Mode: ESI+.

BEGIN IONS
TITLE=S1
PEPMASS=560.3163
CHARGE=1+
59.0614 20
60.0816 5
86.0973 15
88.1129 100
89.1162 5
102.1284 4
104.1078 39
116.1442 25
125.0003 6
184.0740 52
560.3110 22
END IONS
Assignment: Low-mass fragments fit 116.1442 C7H18N+, 104.1078 C5H14NO+, 88.1129 C5H14N+, 86.0973 C5H12N+, 60.0816 C3H10N+, 59.0614 C2H7N2+. No formula scored well. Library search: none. Elutes at 2.2 min.

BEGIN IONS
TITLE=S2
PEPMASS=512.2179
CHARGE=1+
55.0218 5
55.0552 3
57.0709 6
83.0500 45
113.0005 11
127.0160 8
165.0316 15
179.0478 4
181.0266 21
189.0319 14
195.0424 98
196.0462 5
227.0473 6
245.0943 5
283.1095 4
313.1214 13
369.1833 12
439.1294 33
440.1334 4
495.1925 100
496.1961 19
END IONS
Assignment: Losses from the precursor: NH3 to 495.1925. Low-mass fragments fit 57.0709 C4H9+. No formula scored well. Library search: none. Elutes at 2.3 min.

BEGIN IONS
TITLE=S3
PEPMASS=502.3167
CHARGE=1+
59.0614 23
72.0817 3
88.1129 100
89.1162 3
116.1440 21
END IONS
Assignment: Low-mass fragments fit 116.1440 C7H18N+, 88.1129 C5H14N+, 59.0614 C2H7N2+. No formula scored well. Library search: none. Elutes at 2.3 min.

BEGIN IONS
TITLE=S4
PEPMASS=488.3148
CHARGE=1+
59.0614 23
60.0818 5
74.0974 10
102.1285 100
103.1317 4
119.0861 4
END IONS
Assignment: Low-mass fragments fit 102.1285 C6H16N+, 74.0974 C4H12N+, 59.0614 C2H7N2+. No formula scored well. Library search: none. Elutes at 2.3 min.

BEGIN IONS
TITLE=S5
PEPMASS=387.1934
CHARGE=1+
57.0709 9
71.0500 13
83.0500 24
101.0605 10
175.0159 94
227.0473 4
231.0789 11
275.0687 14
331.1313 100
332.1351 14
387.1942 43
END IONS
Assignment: Best ion formula, uncertain: C21H27N2O5+. Elutes at 2.3 min.
Annotated peaks: 57.0709: C4H9+ | 71.0500: C4H7O+ | 83.0500: C5H7O+ | 101.0605: C5H9O2+ | 227.0473: C12H7N2O3+ (loss of C9H20O2) | 231.0789: C12H11N2O3+ (loss of C9H16O2) | 275.0687: C13H11N2O5+ (loss of C8H16) | 331.1313: C17H19N2O5+ (loss of C4H8) | 387.1942: precursor

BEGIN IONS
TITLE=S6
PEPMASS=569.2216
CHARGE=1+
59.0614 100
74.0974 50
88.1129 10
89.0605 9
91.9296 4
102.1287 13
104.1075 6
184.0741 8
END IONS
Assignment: Low-mass fragments fit 104.1075 C5H14NO+, 102.1287 C6H16N+, 89.0605 C4H9O2+, 88.1129 C5H14N+, 74.0974 C4H12N+, 59.0614 C2H7N2+. Candidate ion formulas, none certain: C22H37N2O15+ (80% of fragment height). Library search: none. Elutes at 2.3 min.

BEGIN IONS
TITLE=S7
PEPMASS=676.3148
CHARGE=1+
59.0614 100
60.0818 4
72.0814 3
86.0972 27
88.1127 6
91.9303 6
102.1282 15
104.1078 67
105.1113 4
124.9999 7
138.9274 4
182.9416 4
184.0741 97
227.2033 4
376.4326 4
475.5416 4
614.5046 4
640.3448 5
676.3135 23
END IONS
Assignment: Low-mass fragments fit 104.1078 C5H14NO+, 102.1282 C6H16N+, 88.1127 C5H14N+, 86.0972 C5H12N+, 59.0614 C2H7N2+. No formula scored well. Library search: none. Elutes at 2.4 min.

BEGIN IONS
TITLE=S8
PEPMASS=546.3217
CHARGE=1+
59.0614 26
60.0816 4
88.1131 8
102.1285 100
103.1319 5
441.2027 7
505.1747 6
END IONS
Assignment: Low-mass fragments fit 102.1285 C6H16N+, 88.1131 C5H14N+, 59.0614 C2H7N2+. No formula scored well. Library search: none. Elutes at 2.5 min.

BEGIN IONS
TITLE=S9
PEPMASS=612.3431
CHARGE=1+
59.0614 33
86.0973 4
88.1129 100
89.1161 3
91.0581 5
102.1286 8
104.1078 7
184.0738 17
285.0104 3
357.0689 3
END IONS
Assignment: Low-mass fragments fit 104.1078 C5H14NO+, 102.1286 C6H16N+, 88.1129 C5H14N+, 59.0614 C2H7N2+. No formula scored well. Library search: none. Elutes at 2.5 min.

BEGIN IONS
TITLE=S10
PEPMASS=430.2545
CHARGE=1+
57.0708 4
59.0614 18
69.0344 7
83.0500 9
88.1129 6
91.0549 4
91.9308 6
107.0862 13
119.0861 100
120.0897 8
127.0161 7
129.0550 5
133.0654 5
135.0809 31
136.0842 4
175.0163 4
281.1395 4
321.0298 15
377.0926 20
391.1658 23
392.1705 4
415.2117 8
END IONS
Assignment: Low-mass fragments fit 119.0861 C9H11+, 107.0862 C8H11+, 88.1129 C5H14N+, 59.0614 C2H7N2+. No formula scored well. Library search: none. Elutes at 2.5 min.

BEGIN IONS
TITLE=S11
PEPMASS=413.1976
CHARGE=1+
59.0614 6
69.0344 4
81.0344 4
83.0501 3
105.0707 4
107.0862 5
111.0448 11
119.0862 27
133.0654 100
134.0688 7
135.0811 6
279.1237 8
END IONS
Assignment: Likely formula C24H28O6 ([M+H]+, ion C24H29O6+). A better scan would help confirm this. Elutes at 2.5 min.
Annotated peaks: 107.0862: C8H11+ | 111.0448: C6H7O2+ | 119.0862: C9H11+ | 133.0654: C9H9O+ | 135.0811: C9H11O+ | 279.1237: C15H19O5+ (loss of C9H10O)

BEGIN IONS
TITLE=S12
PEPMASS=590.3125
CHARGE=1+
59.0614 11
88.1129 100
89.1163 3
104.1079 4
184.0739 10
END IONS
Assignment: Low-mass fragments fit 88.1129 C5H14N+, 59.0614 C2H7N2+. No formula scored well. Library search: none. Elutes at 2.5 min.

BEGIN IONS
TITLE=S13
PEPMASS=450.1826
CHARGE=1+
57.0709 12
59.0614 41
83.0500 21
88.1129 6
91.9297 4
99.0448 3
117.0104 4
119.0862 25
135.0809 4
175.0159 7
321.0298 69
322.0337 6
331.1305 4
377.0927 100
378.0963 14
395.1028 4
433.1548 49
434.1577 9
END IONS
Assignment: Candidate ion formulas, none certain: C28H24N3O3+ (77% of fragment height); C20H28N5O5S+ (82% of fragment height). If right, neutral C28H23N3O3, [M+H]+. Under C28H24N3O3+: fragment formulas: 433.1548 C28H21N2O3+, 377.0927 C24H13N2O3+, 119.0862 C9H11+, 83.0500 C5H7O+, 59.0614 C2H7N2+, 57.0709 C4H9+. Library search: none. Elutes at 2.5 min.

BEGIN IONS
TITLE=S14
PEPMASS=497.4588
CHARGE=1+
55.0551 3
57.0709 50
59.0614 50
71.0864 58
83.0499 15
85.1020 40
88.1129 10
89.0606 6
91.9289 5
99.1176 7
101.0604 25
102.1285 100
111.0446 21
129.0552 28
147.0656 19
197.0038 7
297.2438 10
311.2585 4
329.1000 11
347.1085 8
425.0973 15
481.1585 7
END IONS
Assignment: Ion formula C31H61O4+; adduct and structure open. Class: Fatty Acyls. Elutes at 2.5 min.
Annotated peaks: 57.0709: C4H9+ | 71.0864: C5H11+ | 83.0499: C5H7O+ | 85.1020: C6H13+ | 99.1176: C7H15+ | 101.0604: C5H9O2+ | 111.0446: C6H7O2+ | 129.0552: C6H9O3+ | 147.0656: C6H11O4+ | 297.2438: C18H33O3+

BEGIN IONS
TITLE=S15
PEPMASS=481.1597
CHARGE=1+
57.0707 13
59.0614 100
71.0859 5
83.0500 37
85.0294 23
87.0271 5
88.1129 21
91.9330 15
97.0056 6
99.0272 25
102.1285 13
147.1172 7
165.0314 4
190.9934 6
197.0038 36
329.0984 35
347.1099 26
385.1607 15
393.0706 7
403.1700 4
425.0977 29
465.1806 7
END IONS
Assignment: Losses from the precursor: C4H8 to 425.0977. Low-mass fragments fit 102.1285 C6H16N+, 88.1129 C5H14N+, 85.0294 C4H5O2+, 59.0614 C2H7N2+, 57.0707 C4H9+. Candidate ion formulas, none certain: C17H29N4O10S+ (86% of fragment height). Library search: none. Elutes at 2.6 min.

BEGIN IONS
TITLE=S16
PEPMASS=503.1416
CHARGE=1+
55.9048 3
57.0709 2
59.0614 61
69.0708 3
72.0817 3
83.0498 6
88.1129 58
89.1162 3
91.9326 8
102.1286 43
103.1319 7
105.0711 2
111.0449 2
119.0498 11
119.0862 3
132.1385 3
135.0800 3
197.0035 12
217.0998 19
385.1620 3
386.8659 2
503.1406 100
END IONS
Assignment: Low-mass fragments fit 102.1286 C6H16N+, 88.1129 C5H14N+, 69.0708 C5H9+, 59.0614 C2H7N2+. No formula scored well. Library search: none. Elutes at 2.6 min.

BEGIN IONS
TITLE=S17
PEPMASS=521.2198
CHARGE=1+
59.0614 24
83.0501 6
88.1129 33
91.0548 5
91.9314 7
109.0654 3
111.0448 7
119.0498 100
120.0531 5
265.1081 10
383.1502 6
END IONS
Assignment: Low-mass fragments fit 88.1129 C5H14N+, 59.0614 C2H7N2+. No formula scored well. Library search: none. Elutes at 2.6 min.

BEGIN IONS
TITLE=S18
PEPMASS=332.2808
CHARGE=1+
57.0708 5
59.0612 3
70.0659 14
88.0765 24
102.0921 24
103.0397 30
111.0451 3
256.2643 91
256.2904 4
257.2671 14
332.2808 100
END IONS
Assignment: Best ion formula, uncertain: C18H38NO4+. Elutes at 2.6 min.
Annotated peaks: 57.0708: C4H9+ | 70.0659: C4H8N+ | 88.0765: C4H10NO+ | 102.0921: C5H12NO+ | 103.0397: C4H7O3+ | 256.2643: C16H34NO+ (loss of C2H4O3) | 332.2808: precursor

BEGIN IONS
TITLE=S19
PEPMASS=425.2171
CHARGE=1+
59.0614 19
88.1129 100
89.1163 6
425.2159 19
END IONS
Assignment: Likely formula C13H15NO ([2M+Na]+, ion C26H30N2NaO2+). Another ion of the same compound would help confirm this. Elutes at 2.7 min.
Annotated peaks: 59.0614: C2H7N2+ | 88.1129: C5H14N+

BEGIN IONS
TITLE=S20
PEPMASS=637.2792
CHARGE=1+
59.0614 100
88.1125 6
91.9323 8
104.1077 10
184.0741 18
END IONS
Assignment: Low-mass fragments fit 104.1077 C5H14NO+, 88.1125 C5H14N+, 59.0614 C2H7N2+. No formula scored well. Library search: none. Elutes at 2.7 min.

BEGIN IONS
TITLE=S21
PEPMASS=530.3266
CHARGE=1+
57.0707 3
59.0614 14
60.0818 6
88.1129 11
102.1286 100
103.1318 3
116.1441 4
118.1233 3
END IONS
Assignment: Low-mass fragments fit 102.1286 C6H16N+, 88.1129 C5H14N+, 60.0818 C3H10N+, 59.0614 C2H7N2+. No formula scored well. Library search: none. Elutes at 2.7 min.

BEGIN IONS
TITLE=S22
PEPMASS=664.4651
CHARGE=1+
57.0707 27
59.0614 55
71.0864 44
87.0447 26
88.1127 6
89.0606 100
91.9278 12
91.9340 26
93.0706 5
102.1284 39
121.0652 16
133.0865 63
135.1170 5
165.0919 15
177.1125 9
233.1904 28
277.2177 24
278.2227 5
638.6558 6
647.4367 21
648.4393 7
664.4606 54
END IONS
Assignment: Low-mass fragments fit 102.1284 C6H16N+, 93.0706 C7H9+, 89.0606 C4H9O2+, 88.1127 C5H14N+, 87.0447 C4H7O2+, 71.0864 C5H11+, 59.0614 C2H7N2+, 57.0707 C4H9+. Candidate ion formulas, none certain: C35H62N5O7+ (83% of fragment height). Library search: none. Elutes at 2.8 min.

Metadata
Organism or sample type: Homo sapiens
MS platform: Q-Exactive
Preparation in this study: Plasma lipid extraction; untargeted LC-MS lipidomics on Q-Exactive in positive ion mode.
Method: positive mode LC-MS, Q-Exactive
Material: plasma
Clinical group: early-stage lung cancer
Dataset: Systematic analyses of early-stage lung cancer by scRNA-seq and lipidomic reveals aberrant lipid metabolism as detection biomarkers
